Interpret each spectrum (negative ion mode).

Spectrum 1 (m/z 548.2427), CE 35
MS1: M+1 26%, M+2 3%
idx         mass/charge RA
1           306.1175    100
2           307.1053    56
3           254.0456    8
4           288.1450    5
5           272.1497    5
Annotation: Candidate ion formulas, none certain: C27H38N3O7S- 0.09. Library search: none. Observed at 4136 s.

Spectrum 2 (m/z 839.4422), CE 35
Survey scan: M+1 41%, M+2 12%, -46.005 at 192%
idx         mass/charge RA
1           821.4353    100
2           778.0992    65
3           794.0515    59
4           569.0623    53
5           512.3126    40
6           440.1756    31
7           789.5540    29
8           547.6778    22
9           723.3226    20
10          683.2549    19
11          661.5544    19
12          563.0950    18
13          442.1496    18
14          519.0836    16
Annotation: Tentative composition C43H67O16-. Some main peaks are unassigned, so the spectrum may be mixed. Observed at 4186 s.

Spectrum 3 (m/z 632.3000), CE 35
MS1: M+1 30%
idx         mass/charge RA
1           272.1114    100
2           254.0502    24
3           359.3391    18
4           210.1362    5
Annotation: No confident formula. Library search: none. Observed at 4185 s.

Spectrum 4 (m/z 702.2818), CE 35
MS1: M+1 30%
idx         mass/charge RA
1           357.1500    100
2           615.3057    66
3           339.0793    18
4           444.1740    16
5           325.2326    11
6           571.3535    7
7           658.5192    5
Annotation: Candidate ion formulas, none certain: C39H42F2N3O5S- 0.24. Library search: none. Observed at 4123 s.

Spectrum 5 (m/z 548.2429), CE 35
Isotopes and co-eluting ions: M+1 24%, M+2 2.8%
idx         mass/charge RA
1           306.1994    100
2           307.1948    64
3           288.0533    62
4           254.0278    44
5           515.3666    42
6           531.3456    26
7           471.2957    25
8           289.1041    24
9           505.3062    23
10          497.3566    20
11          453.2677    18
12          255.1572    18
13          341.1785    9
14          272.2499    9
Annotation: Candidate ion formulas, none certain: C27H38N3O7S- 0.12. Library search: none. Observed at 4201 s.

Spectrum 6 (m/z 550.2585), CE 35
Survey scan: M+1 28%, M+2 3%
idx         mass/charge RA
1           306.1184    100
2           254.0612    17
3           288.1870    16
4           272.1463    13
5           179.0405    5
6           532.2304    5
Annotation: Candidate ion formulas, none certain: C27H40N3O7S- 0.26. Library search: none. Observed at 4176 s.

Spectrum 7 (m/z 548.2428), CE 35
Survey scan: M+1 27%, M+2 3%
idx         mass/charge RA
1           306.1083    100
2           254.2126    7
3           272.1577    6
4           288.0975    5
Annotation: Candidate ion formulas, none certain: C27H38N3O7S- 0.41. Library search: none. Observed at 4128 s.

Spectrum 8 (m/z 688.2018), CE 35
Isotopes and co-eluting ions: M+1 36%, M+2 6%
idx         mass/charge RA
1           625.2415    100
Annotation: Candidate ion formulas, none certain: C40H36NO6P2- 0.08. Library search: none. Observed at 4111 s.

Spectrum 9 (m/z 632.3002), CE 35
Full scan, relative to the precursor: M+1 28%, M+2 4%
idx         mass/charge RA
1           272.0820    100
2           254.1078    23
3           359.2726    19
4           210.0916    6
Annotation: Candidate ion formulas, none certain: C32H46N3O8S- 0.23. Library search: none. Observed at 4177 s.

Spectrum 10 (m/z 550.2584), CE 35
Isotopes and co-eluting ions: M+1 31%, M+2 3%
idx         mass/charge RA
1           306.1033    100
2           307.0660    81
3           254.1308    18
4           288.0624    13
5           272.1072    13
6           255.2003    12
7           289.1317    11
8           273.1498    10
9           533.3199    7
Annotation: Candidate ion formulas, none certain: C27H40N3O7S- 0.19. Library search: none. Observed at 4162 s.

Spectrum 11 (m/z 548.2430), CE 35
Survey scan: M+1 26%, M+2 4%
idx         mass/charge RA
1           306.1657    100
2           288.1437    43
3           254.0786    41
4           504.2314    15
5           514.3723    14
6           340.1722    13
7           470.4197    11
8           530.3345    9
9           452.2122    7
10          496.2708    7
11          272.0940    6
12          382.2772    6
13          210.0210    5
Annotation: Candidate ion formulas, none certain: C27H38N3O7S- 0.19. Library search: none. Observed at 4199 s.

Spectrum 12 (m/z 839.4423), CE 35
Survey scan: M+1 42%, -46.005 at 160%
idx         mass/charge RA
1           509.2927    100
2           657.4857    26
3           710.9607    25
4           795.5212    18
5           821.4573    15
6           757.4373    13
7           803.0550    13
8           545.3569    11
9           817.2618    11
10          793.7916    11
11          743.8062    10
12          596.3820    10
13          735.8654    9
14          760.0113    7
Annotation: Tentative composition C43H67O16-. This ion alone may not settle the call. Observed at 4190 s.

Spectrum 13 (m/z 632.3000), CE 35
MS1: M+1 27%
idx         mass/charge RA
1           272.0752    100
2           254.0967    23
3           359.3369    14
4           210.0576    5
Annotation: Candidate ion formulas, none certain: C35H45F3NO4S- 0.10. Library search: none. Observed at 4199 s.

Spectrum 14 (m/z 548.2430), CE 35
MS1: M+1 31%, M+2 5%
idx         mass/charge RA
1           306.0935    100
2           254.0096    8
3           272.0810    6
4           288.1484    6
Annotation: Candidate ion formulas, none certain: C27H38N3O7S- 0.45. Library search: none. Observed at 4151 s.

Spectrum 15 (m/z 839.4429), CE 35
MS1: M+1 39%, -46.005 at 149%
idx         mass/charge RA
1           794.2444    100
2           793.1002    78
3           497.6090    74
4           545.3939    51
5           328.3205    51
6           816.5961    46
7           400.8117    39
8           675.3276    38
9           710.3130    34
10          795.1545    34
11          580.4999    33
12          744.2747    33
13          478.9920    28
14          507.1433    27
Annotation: Tentative composition C43H67O16-. This ion alone may not settle the call. Some main peaks are unassigned, so the spectrum may be mixed. Observed at 4194 s.

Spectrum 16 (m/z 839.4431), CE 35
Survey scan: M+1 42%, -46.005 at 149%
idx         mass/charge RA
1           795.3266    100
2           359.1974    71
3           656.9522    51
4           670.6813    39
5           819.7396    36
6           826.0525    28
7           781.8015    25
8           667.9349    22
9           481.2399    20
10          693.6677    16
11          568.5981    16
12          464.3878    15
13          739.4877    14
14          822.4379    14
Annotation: Tentative composition C43H67O16-. This ion alone may not settle the call. Some main peaks are unassigned, so the spectrum may be mixed. Observed at 4192 s.

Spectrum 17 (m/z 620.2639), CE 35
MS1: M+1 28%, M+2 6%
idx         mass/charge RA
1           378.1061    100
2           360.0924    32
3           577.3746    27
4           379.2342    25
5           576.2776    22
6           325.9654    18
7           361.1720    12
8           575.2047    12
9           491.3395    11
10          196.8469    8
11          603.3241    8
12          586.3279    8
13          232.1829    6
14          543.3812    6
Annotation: Precursor loses C2H7N to 575.2047. Candidate ion formulas, none certain: C30H42N3O9S- 0.09. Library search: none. Observed at 4162 s.

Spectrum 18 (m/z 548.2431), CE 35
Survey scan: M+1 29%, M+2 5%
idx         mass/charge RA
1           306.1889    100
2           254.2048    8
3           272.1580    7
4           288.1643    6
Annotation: Candidate ion formulas, none certain: C27H38N3O7S- 0.12. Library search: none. Observed at 4148 s.

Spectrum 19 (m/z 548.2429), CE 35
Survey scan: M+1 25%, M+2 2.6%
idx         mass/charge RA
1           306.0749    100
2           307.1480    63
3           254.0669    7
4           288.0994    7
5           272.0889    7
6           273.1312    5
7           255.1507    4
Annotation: Candidate ion formulas, none certain: C27H38N3O7S- 0.20. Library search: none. Observed at 4131 s.

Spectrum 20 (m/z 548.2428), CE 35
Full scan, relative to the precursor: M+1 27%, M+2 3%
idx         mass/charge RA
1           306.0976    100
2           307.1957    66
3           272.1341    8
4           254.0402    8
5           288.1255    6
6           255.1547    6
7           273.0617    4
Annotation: Candidate ion formulas, none certain: C27H38N3O7S- 0.37. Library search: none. Observed at 4128 s.

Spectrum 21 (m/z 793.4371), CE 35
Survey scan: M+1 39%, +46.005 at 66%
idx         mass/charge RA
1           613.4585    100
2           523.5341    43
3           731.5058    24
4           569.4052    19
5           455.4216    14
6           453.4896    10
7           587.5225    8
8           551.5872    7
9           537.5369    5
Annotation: Tentative composition C42H65O14-. A better scan would help confirm this. Some main peaks are unassigned, so the spectrum may be mixed. Observed at 4202 s.

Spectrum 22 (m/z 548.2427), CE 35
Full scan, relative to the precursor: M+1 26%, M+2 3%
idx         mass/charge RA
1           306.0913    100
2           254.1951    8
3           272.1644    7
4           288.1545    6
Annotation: Candidate ion formulas, none certain: C27H38N3O7S- 0.44. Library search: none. Observed at 4138 s.

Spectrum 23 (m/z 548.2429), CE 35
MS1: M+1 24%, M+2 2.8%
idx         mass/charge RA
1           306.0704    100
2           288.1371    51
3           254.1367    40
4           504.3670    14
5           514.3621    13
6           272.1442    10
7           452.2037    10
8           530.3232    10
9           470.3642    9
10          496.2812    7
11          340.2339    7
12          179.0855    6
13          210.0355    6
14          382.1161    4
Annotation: Candidate ion formulas, none certain: C20H43N3O10PS- 0.22. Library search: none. Observed at 4201 s.

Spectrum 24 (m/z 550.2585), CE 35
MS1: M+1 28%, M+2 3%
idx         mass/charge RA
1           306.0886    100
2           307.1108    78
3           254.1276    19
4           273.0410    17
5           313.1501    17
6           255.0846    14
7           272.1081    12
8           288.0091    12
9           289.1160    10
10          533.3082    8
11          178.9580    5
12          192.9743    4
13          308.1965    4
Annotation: Candidate ion formulas, none certain: C27H40N3O7S- 0.23. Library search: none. Observed at 4177 s.

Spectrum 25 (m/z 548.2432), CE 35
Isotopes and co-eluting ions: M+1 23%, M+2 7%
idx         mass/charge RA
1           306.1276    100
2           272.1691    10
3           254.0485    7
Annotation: Candidate ion formulas, none certain: C27H38N3O7S- 0.52. If right, neutral C27H39N3O7S, [M-H]-. Under C27H38N3O7S-: fragment formulas: 306.1276 C15H20N3O2S-, 272.1691 C14H26NO2S-. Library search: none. Observed at 4154 s.

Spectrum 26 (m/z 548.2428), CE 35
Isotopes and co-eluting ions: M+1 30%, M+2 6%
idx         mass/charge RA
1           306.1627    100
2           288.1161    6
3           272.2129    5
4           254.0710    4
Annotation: Candidate ion formulas, none certain: C27H38N3O7S- 0.20. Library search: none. Observed at 4145 s.

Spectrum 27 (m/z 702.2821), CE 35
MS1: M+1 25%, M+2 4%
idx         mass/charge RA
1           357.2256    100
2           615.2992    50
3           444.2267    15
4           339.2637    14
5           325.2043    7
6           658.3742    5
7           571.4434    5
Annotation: Candidate ion formulas, none certain: C38H44ClF3NO6- 0.84. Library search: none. Observed at 4121 s.

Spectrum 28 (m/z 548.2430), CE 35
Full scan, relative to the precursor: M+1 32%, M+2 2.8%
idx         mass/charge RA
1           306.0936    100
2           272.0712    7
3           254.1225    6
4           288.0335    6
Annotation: Candidate ion formulas, none certain: C27H38N3O7S- 0.50. If right, neutral C27H39N3O7S, [M-H]-. Under C27H38N3O7S-: fragments: 288.0335 C14H10NO4S-, 254.1225 C13H20NO2S-. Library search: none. Observed at 4125 s.

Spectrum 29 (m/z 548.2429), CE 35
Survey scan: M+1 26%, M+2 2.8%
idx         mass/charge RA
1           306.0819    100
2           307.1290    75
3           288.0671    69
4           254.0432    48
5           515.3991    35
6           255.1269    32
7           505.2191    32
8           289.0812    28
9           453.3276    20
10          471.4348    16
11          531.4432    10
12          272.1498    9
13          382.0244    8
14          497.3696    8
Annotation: Candidate ion formulas, none certain: C27H38N3O7S- 0.14. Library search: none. Observed at 4203 s.

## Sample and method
Listed for the study as a whole: Petroselinum crispum, blank sample
Instrument: LTQ-FT (Thermo Fisher Scientific)
This injection: treatment: cultivation shelf grown; cultivar: Paramount; organism: Petroselinum crispum; tissue: root
Study: LC-MS analysis of parsley
